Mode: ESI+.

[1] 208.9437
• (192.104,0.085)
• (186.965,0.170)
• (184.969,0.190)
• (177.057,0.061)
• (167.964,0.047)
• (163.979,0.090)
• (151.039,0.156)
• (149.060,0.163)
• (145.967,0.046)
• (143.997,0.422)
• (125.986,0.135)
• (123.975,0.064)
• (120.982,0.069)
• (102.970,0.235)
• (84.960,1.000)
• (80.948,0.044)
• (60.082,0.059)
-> Reads as inorganic or metal-containing ion. (p = 0.80). Elutes at 0.3 min.

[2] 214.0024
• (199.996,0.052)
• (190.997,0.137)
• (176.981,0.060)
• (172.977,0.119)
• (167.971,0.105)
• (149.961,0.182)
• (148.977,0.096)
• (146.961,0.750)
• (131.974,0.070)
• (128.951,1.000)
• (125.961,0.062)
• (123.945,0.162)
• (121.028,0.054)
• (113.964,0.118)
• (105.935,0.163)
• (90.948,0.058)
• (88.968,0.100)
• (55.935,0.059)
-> Reads as inorganic or metal-containing ion. (p = 0.80). Elutes at 0.3 min.

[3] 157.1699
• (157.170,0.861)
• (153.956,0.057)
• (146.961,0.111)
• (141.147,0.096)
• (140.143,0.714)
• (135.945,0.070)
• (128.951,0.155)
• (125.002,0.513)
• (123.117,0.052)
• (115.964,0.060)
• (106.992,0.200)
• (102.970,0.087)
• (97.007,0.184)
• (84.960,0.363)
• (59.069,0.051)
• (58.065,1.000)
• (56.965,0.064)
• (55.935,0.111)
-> Tentatively 4-Amino-2,2,6,6-tetramethylpyridine, CC1(C)CC(N)CC(C)(C)N1 (C9H20N2, [M+H]+). (p = 0.65). Elutes at 0.3 min.
Candidates for C9H20N2 [M+H]+, with the chance of each: 4-Amino-2,2,6,6-tetramethylpyridine, CC1(C)CC(N)CC(C)(C)N1 0.65; not listed 0.35
Peaks: 58.065: C3H8N+ (C6H13N lost); 140.143: C9H18N+ (NH3 lost); 157.170: C9H21N2+ precursor

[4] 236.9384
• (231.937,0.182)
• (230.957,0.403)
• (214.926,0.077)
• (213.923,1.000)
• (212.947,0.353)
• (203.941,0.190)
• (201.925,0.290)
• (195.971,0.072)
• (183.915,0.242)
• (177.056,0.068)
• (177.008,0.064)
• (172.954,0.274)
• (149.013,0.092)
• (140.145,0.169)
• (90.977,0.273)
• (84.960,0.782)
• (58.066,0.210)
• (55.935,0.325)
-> Reads as inorganic or metal-containing ion. (p = 0.80). Elutes at 0.2 min.

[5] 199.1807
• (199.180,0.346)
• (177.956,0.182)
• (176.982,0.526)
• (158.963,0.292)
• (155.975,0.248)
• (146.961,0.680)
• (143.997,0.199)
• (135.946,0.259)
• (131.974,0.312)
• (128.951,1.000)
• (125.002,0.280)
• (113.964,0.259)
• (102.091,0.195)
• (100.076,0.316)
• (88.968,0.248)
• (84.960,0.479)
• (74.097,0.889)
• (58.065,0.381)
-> Best ion formula, uncertain: C11H23N2O+. A better scan would help confirm this. Much of the strong signal is not assigned to this ion. Elutes at 0.3 min.

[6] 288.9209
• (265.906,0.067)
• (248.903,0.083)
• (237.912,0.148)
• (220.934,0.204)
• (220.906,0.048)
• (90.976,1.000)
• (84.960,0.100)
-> Reads as inorganic or metal-containing ion. (p = 0.80). Elutes at 0.2 min.

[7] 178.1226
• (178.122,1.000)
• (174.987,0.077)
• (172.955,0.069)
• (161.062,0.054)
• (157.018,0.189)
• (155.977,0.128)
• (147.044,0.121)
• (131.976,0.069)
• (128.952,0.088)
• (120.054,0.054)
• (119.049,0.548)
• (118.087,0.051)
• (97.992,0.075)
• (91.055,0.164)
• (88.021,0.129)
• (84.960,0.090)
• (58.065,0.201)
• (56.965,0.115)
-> Likely formula C11H15NO ([M+H]+, ion C11H16NO+). Elutes at 0.2 min.

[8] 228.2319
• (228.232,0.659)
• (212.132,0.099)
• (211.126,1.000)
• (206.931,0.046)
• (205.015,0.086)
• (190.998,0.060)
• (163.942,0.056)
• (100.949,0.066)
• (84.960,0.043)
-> Best ion formula, uncertain: C14H30NO+. A better scan would help confirm this. Much of the strong signal is not assigned to this ion. Elutes at 0.3 min.

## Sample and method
MS platform: Q Exactive
This injection: method: C18 RP-UHPLC, positive mode, Q Exactive; run type: blank
Data set: ONR HumanStudy
